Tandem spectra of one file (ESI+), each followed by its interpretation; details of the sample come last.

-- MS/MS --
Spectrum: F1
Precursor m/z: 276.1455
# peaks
202.1084=1000 [C9H16NO4+ (loss of C3H6O2)]; 184.0992=163; 124.0766=155 [C7H10NO+]; 203.1102=118; 86.0974=115 [C5H12N+]; 98.0227=103; 142.0856=94; 125.0973=92 [C8H13O+]; 99.0446=82 [C5H7O2+]; 143.1084=76
Annotation: C12H22NO6+; most likely C12H21NO6 as [M+H]+. No structure assigned. Estimated probability 0.89. RT 2.9 min.

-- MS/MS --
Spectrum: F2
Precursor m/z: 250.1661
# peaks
232.1567=1000 [C11H22NO4+ (loss of H2O)]; 250.1691=145; 176.0936=100; 121.0650=95 [C8H9O+]; 138.0599=78; 132.0447=77; 86.0599=75 [C4H8NO+]; 84.9593=71; 137.0444=69 [C4H9O5+]; 145.0190=69
Annotation: C11H24NO5+; most likely C11H23NO5 as [M+H]+. No structure assigned. A better scan would help confirm this. Estimated probability 0.80. RT 0.8 min.
Chance of each structure for C11H23NO5 [M+H]+: CCCC(C)NC(C=O)C(O)C(O)C(O)CO (0.11) | 1-butyl-2,6-bis(hydroxymethyl)piperidine-3,4,5-triol, CCCCN1C(CO)C(O)C(O)C(O)C1CO (0.07) | none of these (0.82)

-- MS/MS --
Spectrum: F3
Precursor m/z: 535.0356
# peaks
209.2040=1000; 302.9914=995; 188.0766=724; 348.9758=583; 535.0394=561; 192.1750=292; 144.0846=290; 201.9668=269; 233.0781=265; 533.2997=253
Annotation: No confident match or formula. RT 3.3 min.

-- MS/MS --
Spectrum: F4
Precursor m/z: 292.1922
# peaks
105.0703=1000 [C8H9+]; 132.0820=876 [C9H10N+]; 178.0881=500; 292.1913=220 [C17H26NO3+ precursor]; 133.0877=170; 120.0831=116; 290.2132=109; 274.2168=102; 179.0942=85; 79.0540=83 [C6H7+]
Annotation: Composition C17H26NO3+; not identified further. A better scan would help confirm this. Estimated probability 0.92. RT 3.2 min.

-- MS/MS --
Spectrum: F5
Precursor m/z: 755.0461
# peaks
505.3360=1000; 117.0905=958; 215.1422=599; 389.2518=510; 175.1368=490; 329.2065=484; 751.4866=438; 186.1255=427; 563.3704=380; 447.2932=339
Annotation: No annotation. RT 8.3 min.

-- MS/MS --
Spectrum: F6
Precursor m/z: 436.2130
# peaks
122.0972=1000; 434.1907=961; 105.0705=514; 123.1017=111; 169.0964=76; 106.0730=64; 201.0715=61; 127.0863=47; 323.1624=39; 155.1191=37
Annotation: By mass alone: 122.0972 C8H12N+, 105.0705 C8H9+. RT 1.5 min.

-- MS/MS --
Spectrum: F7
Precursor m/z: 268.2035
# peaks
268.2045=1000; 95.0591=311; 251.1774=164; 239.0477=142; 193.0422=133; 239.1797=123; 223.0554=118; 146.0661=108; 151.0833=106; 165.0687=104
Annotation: Neutral losses: NH3 to 251.1774. RT 2.0 min.

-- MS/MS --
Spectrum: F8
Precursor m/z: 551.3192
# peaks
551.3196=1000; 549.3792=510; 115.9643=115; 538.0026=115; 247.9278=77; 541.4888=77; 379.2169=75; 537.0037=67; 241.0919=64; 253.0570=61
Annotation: No annotation. RT 7.5 min.

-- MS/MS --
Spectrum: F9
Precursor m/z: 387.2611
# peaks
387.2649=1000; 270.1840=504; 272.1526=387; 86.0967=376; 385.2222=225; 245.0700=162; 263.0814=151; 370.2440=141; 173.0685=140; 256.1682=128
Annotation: By mass alone: 86.0967 C5H12N+. RT 3.0 min.

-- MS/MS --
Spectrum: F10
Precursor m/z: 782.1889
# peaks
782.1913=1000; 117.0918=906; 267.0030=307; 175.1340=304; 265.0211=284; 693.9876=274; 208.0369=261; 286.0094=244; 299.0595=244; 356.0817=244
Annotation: By mass alone: 117.0918 C6H13O2+. RT 9.0 min.

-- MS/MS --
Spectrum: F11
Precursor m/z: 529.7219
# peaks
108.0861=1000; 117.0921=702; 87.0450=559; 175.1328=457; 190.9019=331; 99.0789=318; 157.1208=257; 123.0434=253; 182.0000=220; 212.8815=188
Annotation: By mass alone: 117.0921 C6H13O2+, 87.0450 C4H7O2+. RT 8.7 min.

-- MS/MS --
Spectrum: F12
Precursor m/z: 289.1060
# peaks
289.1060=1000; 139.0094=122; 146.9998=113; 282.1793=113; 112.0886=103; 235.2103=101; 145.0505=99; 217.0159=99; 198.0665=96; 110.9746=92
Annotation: Ion formula probably C14H18NaO5+. This ion alone may not settle the call. RT 4.0 min.

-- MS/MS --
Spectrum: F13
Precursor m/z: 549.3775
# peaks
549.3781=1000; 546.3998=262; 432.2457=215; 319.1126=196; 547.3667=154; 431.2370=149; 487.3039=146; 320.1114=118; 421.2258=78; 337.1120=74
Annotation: No confident match or formula. RT 6.8 min.

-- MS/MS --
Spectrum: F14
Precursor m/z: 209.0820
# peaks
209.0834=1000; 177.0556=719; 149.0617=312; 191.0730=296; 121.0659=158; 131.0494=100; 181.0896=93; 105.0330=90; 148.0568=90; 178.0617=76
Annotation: Neutral losses: CH4O to 177.0556, C2H4O2 to 149.0617. By mass alone: 121.0659 C8H9O+. RT 3.0 min.

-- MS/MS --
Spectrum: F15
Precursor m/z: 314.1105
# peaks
168.0525=1000 [C5H6N5O2+]; 149.0621=377; 182.0709=162; 140.0574=144; 213.1241=133 [C8H15N5O2+•]; 215.1390=106; 110.0727=94; 105.0327=92; 116.0693=72; 141.0614=66
Annotation: Ion formula probably C11H16N5O6+. Estimated probability 0.82. RT 2.5 min.
Chance of each structure for C11H15N5O6 [M+H]+: COC1C(O)C(CO)OC1n1c(=O)[nH]c2c(=O)[nH]c(N)nc21 (0.05) | CC1(O)C(O)C(CO)OC1n1c(=O)[nH]c2c(=O)[nH]c(N)nc21 (0.04) | COCC1OC(n2c(=O)[nH]c3c(=O)[nH]c(N)nc32)C(O)C1O (0.04) | none of these (0.87)

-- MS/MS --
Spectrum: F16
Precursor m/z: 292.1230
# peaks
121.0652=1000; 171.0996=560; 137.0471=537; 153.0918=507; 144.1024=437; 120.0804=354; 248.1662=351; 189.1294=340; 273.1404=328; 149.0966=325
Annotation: Ion formula probably C12H22NO5S+. A better scan would help confirm this. RT 2.9 min.

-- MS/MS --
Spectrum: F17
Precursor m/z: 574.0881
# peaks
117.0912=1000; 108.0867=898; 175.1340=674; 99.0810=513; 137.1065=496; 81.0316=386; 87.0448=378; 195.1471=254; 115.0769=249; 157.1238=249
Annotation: By mass alone: 157.1238 C9H17O2+, 99.0810 C6H11O+, 87.0448 C4H7O2+. RT 9.2 min.

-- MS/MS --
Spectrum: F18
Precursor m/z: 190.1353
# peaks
190.1339=1000 [C11H16N3+ precursor]; 95.0607=296 [C5H7N2+ (loss of C6H9N)]; 108.0825=104; 96.0807=61 [C6H10N+ (loss of C5H6N2)]; 121.0651=31; 85.0290=30; 86.0958=24 [C5H12N+]; 129.0697=24 [C10H9+ (loss of CH7N3)]; 162.1275=22; 158.9653=20
Annotation: C11H16N3+; most likely C11H15N3 as [M+H]+. No structure assigned. Estimated probability 0.80. RT 2.8 min.

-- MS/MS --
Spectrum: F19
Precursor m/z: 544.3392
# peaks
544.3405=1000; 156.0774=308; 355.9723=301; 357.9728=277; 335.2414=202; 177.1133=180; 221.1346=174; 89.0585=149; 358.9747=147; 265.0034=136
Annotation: Not annotated. RT 3.1 min.

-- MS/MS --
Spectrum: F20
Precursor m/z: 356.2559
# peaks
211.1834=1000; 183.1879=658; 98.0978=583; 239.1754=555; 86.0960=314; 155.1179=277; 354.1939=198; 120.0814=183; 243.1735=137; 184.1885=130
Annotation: By mass alone: 120.0814 C8H10N+, 98.0978 C6H12N+, 86.0960 C5H12N+. RT 3.0 min.

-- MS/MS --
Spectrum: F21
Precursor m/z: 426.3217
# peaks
355.2664=1000 [C24H35O2+ (loss of H9NO3)]; 373.2762=577 [C24H37O3+ (loss of 2 H2O + NH3)]; 356.2661=228; 161.1364=104; 133.1038=93; 245.1522=82; 119.0877=79; 357.2757=79; 81.0677=77; 239.1804=70
Annotation: Likely cholic acid, CC(CCC(=O)O)C1CCC2C3C(O)CC4CC(O)CCC4(C)C3CC(O)C12C or a close isomer (C24H40O5, [M+NH4]+). Class: Steroids and steroid derivatives. Estimated probability 0.73. RT 4.0 min.
Chance of each structure for C24H40O5 [M+NH4]+: cholic acid, CC(CCC(=O)O)C1CCC2C3C(O)CC4CC(O)CCC4(C)C3CC(O)C12C (0.26) | avicholic acid, CC(CCC(=O)O)C1C(O)CC2C3C(O)CC4CC(O)CCC4(C)C3CCC21C (0.11) | 1,3,12-Trihydroxycholan-24-oic acid, CC(CCC(=O)O)C1CCC2C3CCC4CC(O)CC(O)C4(C)C3CC(O)C12C (0.07) | 1beta,3alpha,7alpha-Trihydroxy-5beta-cholan-24-oic Acid, CC(CCC(=O)O)C1CCC2C3C(O)CC4CC(O)CC(O)C4(C)C3CCC12C (0.06) | none of these (0.50)

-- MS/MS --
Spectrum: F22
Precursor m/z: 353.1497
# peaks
188.0719=1000 [C11H10NO2+]; 120.0819=697 [C8H10N+]; 189.1253=375; 166.0855=348 [C7H13NNaO2+]; 143.1223=323; 267.1378=197; 189.0750=147; 99.1240=145; 315.1637=138; 86.0959=136 [C5H12N+]
Annotation: Ion formula probably C18H22N2NaO4+. A better scan would help confirm this. Estimated probability 0.79. RT 1.2 min.

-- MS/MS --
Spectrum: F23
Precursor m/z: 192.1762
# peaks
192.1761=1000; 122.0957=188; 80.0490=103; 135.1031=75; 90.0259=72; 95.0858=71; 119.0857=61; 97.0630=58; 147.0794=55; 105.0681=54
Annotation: Composition C13H22N+; not identified further. A better scan would help confirm this. RT 3.3 min.

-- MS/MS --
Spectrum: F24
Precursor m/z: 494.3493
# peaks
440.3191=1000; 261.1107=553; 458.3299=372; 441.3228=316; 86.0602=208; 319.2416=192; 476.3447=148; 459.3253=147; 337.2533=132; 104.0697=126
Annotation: Composition C28H48NO6+; not identified further. RT 3.6 min.

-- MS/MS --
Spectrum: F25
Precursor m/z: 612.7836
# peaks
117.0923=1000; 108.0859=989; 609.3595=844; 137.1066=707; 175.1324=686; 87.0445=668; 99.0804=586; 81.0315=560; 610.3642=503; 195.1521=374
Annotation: By mass alone: 117.0923 C6H13O2+, 87.0445 C4H7O2+. RT 9.6 min.

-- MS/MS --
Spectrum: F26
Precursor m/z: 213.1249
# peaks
116.0710=1000 [C5H10NO2+ (loss of C5H7NO)]; 213.1248=963 [C10H17N2O3+ precursor]; 150.0644=172; 105.0346=147 [C7H5O+]; 143.9954=140; 106.0390=126; 125.0731=60; 205.0615=60; 149.0599=59 [C9H9O2+ (loss of CH8N2O)]; 98.0601=52 [C5H8NO+]
Annotation: Ion formula probably C10H17N2O3+. Class: Carboxylic acids and derivatives. Estimated probability 0.68. RT 0.9 min.

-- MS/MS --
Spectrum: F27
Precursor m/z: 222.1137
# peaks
120.0816=1000 [C8H10N+]; 166.0869=637 [C9H12NO2+ (loss of C3H4O)]; 176.1068=221 [C11H14NO+ (loss of CH2O2)]; 159.0473=123; 84.0797=106; 195.1457=91; 165.0920=82 [C10H13O2+ (loss of C2H3NO)]; 206.1876=82; 121.0848=81; 81.0728=79
Annotation: C12H16NO3+; most likely C12H15NO3 as [M+H]+. No structure assigned. Estimated probability 0.83. RT 3.0 min.
Chance of each structure for C12H15NO3 [M+H]+: 3-phenyl-2-(propanoylamino)propanoic acid, CCC(=O)NC(Cc1ccccc1)C(=O)O (0.20) | none of these (0.80)

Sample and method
Sample origin: Homo sapiens
MS platform: maXis
Sample: recent antibiotic use: Never; clinical group: rotavirus vaccine non-responder; extract: ethanol extraction; material: stool
Study: CMI - UVA Fecal Metabolomics 10.11.2018
Tags: CMI, GNPS, Fecal, Metabolomics
Accession: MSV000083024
